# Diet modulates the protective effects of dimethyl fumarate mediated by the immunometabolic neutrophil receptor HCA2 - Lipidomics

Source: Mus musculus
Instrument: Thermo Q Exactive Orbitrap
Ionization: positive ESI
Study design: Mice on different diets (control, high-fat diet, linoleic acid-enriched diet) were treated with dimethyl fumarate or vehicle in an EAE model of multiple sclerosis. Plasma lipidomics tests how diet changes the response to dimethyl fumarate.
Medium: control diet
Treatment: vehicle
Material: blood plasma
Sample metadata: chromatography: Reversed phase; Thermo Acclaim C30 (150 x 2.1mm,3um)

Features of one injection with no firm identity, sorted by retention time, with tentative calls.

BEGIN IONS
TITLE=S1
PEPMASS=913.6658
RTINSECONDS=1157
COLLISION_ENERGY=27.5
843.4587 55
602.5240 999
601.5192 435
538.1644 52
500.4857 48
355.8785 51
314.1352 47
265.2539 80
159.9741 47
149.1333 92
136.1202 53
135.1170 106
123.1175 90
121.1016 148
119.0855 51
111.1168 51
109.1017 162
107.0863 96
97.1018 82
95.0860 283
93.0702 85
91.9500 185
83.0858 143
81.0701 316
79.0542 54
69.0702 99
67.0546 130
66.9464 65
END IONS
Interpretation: Best ion formula, uncertain: C57H94KO6+. The spectrum may be mixed.

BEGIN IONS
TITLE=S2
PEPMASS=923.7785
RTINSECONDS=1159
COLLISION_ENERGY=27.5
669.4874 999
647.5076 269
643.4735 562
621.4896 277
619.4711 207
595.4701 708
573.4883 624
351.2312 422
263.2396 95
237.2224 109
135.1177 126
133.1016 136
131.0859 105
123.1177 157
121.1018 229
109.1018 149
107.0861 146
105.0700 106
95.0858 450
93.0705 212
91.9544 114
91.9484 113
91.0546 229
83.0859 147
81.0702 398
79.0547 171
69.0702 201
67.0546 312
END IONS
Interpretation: Best ion formula, uncertain: C58H103N2O6+. This ion alone may not settle the call. The spectrum may be mixed.

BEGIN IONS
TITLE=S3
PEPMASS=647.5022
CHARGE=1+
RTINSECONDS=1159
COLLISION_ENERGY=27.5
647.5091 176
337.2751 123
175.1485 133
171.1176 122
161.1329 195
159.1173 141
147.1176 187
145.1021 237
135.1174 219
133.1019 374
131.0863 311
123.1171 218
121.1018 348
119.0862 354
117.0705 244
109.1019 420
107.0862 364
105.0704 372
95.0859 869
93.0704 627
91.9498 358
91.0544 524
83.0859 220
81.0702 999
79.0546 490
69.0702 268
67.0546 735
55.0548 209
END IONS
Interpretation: Likely formula C43H68O5 ([M+H-H2O]+, ion C43H67O4+).

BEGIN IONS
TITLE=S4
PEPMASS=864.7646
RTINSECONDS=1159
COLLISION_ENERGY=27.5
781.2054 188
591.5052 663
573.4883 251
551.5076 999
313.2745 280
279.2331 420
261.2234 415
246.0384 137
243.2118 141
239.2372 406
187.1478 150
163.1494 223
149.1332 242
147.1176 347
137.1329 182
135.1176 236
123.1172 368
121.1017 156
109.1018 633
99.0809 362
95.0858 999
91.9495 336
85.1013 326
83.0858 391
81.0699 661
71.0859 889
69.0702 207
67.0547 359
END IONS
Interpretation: Best ion formula, uncertain: C53H102NO7+.

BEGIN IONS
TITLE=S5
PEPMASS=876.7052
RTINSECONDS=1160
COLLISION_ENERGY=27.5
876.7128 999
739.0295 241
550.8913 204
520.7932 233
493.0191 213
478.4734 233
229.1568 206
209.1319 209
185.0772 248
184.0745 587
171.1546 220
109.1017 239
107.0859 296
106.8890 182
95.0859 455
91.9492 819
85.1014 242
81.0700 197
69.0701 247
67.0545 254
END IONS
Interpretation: Fragments with one fitting formula: 109.1017 C8H13+, 107.0859 C8H11+, 95.0859 C7H11+, 85.1014 C6H13+, 81.0700 C6H9+, 69.0701 C5H9+, 67.0545 C5H7+.

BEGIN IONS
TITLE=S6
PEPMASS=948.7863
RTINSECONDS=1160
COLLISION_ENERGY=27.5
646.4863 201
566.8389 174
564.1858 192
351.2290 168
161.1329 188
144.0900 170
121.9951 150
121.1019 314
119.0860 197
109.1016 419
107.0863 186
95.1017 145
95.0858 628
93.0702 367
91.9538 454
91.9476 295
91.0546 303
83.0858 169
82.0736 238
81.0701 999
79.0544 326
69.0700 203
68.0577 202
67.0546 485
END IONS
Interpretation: Best ion formula, uncertain: C61H104NO6+. The selected precursor is its M+2 isotope peak. The spectrum may be mixed.

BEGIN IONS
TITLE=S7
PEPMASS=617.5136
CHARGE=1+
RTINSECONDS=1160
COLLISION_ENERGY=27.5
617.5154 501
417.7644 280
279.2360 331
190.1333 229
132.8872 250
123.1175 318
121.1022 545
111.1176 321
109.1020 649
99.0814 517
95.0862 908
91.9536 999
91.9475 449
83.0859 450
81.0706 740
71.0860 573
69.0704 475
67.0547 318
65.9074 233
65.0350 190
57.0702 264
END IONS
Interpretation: Best ion formula, uncertain: C39H69O5+. This scan alone may not settle the call.

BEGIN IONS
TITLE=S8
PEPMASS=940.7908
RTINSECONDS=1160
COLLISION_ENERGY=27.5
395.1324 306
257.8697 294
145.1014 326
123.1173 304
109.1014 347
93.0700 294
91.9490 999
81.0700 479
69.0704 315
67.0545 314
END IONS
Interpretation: Best ion formula, uncertain: C59H104NO7+. The selected precursor is its M+2 isotope peak. The spectrum may be mixed.

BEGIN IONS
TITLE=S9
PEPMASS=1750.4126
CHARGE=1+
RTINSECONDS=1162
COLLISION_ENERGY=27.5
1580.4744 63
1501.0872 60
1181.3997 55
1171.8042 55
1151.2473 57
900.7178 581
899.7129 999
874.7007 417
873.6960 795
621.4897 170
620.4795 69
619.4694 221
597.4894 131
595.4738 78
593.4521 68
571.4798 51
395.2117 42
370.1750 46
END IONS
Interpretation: Best ion formula, uncertain: C114H189O12+. This ion alone may not settle the call. Some main peaks are unassigned, so the spectrum may be mixed.

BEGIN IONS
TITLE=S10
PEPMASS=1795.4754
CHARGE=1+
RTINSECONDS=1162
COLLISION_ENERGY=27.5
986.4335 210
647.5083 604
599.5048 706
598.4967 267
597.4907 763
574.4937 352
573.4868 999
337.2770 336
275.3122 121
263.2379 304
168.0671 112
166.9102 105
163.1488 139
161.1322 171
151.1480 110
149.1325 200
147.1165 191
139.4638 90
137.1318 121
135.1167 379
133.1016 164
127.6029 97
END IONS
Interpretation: Best ion formula, uncertain: C116H196NO12+. This ion alone may not settle the call. Some main peaks are unassigned, so the spectrum may be mixed.

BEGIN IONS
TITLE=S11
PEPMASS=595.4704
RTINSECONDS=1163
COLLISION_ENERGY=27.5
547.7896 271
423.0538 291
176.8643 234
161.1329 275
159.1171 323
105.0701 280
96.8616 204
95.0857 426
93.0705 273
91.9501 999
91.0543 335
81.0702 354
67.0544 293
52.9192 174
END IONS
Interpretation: Fragments with one fitting formula: 161.1329 C12H17+, 159.1171 C12H15+, 105.0701 C8H9+, 95.0857 C7H11+, 93.0705 C7H9+, 91.0543 C7H7+, 81.0702 C6H9+, 67.0544 C5H7+.

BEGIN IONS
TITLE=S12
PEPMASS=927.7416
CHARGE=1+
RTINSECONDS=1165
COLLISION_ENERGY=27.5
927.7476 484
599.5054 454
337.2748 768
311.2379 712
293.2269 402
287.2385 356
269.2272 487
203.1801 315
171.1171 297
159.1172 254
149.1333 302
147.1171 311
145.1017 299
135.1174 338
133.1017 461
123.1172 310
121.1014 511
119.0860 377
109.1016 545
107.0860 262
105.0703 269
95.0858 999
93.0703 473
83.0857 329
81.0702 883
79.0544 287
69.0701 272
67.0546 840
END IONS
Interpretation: Best ion formula, uncertain: C61H99O6+.

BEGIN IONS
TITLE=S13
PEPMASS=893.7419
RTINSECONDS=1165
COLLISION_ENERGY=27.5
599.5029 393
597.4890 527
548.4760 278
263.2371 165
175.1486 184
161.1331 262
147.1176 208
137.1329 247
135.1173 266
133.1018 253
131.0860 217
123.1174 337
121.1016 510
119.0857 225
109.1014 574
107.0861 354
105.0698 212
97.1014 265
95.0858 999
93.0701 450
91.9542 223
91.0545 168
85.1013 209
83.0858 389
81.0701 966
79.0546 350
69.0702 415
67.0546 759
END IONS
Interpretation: Best ion formula, uncertain: C57H98NO6+.

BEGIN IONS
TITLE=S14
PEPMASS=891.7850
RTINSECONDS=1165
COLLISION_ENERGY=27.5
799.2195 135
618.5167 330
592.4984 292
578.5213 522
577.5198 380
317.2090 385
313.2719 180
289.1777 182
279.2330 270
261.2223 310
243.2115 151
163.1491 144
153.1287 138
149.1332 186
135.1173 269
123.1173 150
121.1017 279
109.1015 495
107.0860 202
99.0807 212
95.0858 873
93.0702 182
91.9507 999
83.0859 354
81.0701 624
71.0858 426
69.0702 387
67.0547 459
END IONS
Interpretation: Composition C55H104NO7+; not identified further. Class: Glycerolipids. The selected precursor is its M+1 isotope peak.

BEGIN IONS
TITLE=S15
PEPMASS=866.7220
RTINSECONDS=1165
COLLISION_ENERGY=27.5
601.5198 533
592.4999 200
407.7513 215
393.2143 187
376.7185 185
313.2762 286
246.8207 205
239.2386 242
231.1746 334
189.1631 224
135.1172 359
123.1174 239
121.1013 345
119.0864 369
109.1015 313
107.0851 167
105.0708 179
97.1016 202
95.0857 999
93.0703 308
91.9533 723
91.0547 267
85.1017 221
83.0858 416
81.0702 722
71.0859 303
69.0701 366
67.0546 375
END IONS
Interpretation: Best ion formula, uncertain: C55H96NO6+.

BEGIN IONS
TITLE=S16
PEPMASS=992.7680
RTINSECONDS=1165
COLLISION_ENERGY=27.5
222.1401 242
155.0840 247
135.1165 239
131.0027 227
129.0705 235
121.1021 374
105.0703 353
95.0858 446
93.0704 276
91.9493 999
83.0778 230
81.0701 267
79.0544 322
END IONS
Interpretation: Best ion formula, uncertain: C65H102NO6+.

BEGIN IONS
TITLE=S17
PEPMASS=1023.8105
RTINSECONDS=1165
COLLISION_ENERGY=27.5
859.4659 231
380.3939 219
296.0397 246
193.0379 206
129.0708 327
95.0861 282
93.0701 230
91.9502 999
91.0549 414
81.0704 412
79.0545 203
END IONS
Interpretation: Fragments with one fitting formula: 129.0708 C10H9+, 95.0861 C7H11+, 93.0701 C7H9+, 91.0549 C7H7+, 81.0704 C6H9+, 79.0545 C6H7+.

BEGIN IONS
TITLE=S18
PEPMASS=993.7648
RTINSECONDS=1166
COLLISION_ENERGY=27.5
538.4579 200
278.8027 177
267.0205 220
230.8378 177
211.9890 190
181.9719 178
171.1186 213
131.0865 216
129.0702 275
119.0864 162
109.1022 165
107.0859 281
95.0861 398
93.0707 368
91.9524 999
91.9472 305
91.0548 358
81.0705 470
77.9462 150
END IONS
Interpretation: Fragments with one fitting formula: 171.1186 C13H15+, 131.0865 C10H11+, 129.0702 C10H9+, 107.0859 C8H11+, 95.0861 C7H11+, 93.0707 C7H9+, 91.0548 C7H7+, 81.0705 C6H9+.

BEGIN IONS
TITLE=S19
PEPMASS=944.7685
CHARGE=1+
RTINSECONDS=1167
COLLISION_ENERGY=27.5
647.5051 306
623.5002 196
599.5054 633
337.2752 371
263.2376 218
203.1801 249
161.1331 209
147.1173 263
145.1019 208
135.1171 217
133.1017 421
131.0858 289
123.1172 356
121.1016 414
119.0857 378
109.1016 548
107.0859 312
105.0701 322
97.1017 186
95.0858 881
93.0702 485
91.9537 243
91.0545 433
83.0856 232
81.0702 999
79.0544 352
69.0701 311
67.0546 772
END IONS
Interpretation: Best ion formula, uncertain: C61H100NO6+.
